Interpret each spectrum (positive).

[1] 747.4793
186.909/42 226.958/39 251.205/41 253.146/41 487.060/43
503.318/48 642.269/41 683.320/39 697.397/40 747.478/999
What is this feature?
Tentative composition C40H64N6NaO6+. This ion alone may not settle the call. Elutes at 261 s.

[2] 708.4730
216.104/149 [C13H14NO2+] 222.187/351 [C14H24NO+] 236.152/97 [C11H18N5O+] 250.180/999 [C15H24NO2+] 251.184/320
363.265/595 364.269/476 382.220/172 643.178/100 708.471/760 [C40H62N5O6+ (precursor)]
What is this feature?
Tentative composition C40H62N5O6+. This ion alone may not settle the call. Confidence 0.56. Elutes at 272 s.

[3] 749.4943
226.961/70 231.187/86 [C15H23N2+] 307.109/65 313.190/66 392.108/72
397.256/63 401.141/66 458.326/126 498.304/69 749.493/999 [C40H66N6NaO6+ (precursor)]
Which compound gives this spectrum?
C40H66N6NaO6+; most likely C40H66N6O6 as [M+Na]+. No structure assigned. Class: Carboxylic acids and derivatives. This ion alone may not settle the call. Confidence 0.73. Elutes at 349 s.

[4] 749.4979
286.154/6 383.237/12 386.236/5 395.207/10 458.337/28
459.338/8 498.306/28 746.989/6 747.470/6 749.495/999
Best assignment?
C40H66N6NaO6+; most likely C40H66N6O6 as [M+Na]+. No structure assigned. Class: Carboxylic acids and derivatives. This ion alone may not settle the call. Confidence 0.74. Elutes at 354 s.

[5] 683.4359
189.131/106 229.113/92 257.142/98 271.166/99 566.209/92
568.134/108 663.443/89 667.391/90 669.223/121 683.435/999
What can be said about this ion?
Tentative composition C35H64NaO11+. This ion alone may not settle the call. Elutes at 367 s.

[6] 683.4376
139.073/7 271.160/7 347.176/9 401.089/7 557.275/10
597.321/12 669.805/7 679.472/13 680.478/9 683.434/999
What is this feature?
Tentative composition C35H64NaO11+. This ion alone may not settle the call. Elutes at 375 s.

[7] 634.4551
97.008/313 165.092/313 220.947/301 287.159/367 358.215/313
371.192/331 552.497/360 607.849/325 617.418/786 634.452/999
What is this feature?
Tentative composition C33H64NO10+. A better scan would help confirm this. Elutes at 377 s.

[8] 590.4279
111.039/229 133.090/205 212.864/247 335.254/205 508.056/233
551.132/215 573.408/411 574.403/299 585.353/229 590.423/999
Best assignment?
Tentative composition C31H60NO9+. A better scan would help confirm this. Elutes at 379 s.

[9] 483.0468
134.093/44 [C7H13NNa+] 143.029/45 [C5H7N2OS+] 188.053/113 [C11H10NS+] 206.997/46 447.067/999 [C20H22Cl2N2NaO2S+ (HCl lost)]
448.072/257 449.065/737 450.069/87 451.062/57 483.043/672 [C20H23Cl3N2NaO2S+ (precursor)]
Identity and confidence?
Tentatively Barbamide, COC(=CC(=O)N(C)C(Cc1ccccc1)c1nccs1)CC(C)C(Cl)(Cl)Cl (C20H23Cl3N2O2S, [M+Na]+). Confidence 0.60. Elutes at 394 s.
Possible structures for C20H23Cl3N2O2S [M+Na]+ (probability): 0.60 Barbamide, COC(=CC(=O)N(C)C(Cc1ccccc1)c1nccs1)CC(C)C(Cl)(Cl)Cl; 0.40 something else

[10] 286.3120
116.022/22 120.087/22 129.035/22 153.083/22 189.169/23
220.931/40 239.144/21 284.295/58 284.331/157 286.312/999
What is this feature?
Tentative composition C18H40NO+. A better scan would help confirm this. Elutes at 421 s.

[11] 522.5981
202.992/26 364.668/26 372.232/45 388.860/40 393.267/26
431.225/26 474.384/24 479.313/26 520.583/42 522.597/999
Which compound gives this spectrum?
Tentative composition C36H76N+. A better scan would help confirm this. Elutes at 536 s.

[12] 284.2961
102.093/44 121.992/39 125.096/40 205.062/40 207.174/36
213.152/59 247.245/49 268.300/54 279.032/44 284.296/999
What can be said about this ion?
Tentative composition C18H38NO+. A better scan would help confirm this. Elutes at 537 s.

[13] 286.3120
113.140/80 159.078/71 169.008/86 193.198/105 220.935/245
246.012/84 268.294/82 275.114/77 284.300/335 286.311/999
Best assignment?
Tentative composition C18H40NO+. A better scan would help confirm this. Elutes at 546 s.

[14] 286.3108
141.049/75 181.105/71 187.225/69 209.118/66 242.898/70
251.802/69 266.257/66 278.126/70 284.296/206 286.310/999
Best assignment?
The ion is C18H40NO+. A better scan would help confirm this. Elutes at 547 s.

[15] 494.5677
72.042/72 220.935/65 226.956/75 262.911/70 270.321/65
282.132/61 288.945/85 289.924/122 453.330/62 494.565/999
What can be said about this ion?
Tentative composition C34H72N+. A better scan would help confirm this. Elutes at 556 s.

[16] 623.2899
459.213/74 503.236/75 [C33H31N2O3+] 508.288/72 [C34H38NO3+] 535.273/68 [C33H35N4O3+ (C3H4O3 lost)] 545.256/345 [C34H33N4O3+ (C2H6O3 lost)]
546.260/102 573.246/170 [C35H33N4O4+ (CH6O2 lost)] 605.277/155 [C36H37N4O5+ (H2O lost)] 606.270/73 623.286/999 [C36H39N4O6+ (precursor)]
Which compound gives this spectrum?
C36H39N4O6+; most likely C36H38N4O6 as [M+H]+. No structure assigned. A better scan would help confirm this. Confidence 0.80. Elutes at 563 s.

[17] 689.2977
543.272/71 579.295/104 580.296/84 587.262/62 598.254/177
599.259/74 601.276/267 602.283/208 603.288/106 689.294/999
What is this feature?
C38H42N4NaO7+; most likely C38H42N4O7 as [M+Na]+. No structure assigned. This ion alone may not settle the call. Confidence 0.75. Elutes at 600 s.

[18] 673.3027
509.190/93 510.197/67 527.203/157 528.210/52 542.224/116
543.226/66 641.272/81 [C37H38N4NaO5+ (CH4O lost)] 642.278/176 643.285/161 [C37H40N4NaO5+ (CH2O lost)] 673.298/999 [C38H42N4NaO6+ (precursor)]
Identity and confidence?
C38H42N4NaO6+; most likely C38H42N4O6 as [M+Na]+. No structure assigned. A better scan would help confirm this. Confidence 0.79. Elutes at 613 s.

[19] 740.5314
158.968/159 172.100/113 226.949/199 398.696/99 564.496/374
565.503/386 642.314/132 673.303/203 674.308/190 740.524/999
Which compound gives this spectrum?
Tentative composition C39H75NNaO10+. This ion alone may not settle the call. Elutes at 614 s.

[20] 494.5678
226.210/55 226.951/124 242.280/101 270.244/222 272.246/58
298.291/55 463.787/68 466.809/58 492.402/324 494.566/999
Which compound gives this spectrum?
Tentative composition C34H72N+. A better scan would help confirm this. Elutes at 634 s.

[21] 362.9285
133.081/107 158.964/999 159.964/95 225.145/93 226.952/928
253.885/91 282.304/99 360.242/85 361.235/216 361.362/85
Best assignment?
Likely inorganic or metal-containing ion. A better scan would help confirm this. Confidence 0.59. Elutes at 674 s.

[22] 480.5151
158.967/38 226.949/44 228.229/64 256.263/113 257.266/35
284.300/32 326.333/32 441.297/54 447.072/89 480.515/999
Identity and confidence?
Tentative composition C32H66NO+. A better scan would help confirm this. Elutes at 688 s.

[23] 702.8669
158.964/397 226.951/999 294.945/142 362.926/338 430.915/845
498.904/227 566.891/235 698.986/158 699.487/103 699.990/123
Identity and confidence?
Likely salt cluster ion: C10H6O16F6Na9+. Confidence 0.91. Elutes at 706 s.

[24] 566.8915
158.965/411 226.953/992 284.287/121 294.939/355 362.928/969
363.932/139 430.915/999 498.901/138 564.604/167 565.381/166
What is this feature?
Likely inorganic or metal-containing ion. Confidence 0.80. Elutes at 726 s.

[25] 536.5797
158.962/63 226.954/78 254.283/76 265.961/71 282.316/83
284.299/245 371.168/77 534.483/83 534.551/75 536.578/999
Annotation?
Tentative composition C36H74NO+. A better scan would help confirm this. Elutes at 735 s.

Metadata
Organism: Cyanobacteria
MS platform: maXis
Study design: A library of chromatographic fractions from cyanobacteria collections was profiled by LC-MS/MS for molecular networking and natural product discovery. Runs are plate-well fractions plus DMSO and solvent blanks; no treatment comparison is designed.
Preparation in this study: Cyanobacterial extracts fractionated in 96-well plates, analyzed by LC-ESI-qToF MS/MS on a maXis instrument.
Method: LC-ESI-qToF MS/MS, maXis
Title: Cyanobacteria
MassIVE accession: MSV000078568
